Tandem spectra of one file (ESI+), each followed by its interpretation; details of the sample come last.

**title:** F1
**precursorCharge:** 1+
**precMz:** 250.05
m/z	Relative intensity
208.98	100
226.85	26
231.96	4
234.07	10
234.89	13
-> Likely inorganic or metal-containing ion. A better scan would help confirm this. Confidence 0.78. RT 13.7 min. Collision energy 35.

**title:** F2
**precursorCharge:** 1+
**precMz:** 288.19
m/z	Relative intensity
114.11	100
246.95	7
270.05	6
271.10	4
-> Ion formula probably C13H26N3O4+. The call may need more than this one scan. RT 13.5 min. Collision energy 35.

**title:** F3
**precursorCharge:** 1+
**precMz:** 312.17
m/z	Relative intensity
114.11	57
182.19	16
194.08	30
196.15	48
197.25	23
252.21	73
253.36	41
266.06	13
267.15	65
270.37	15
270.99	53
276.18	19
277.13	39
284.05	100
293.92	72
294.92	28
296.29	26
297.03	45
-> Ion formula probably C12H26NO8+. The call may need more than this one scan. RT 13.4 min. Collision energy 35.

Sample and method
Listed for the study as a whole: Physcomitrium patens, blank sample
Instrument: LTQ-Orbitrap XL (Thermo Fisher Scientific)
Sample metadata: organism: Physcomitrium patens; strain: Gransden; tissue: gametophore; treatment: 15N treatment
Dataset: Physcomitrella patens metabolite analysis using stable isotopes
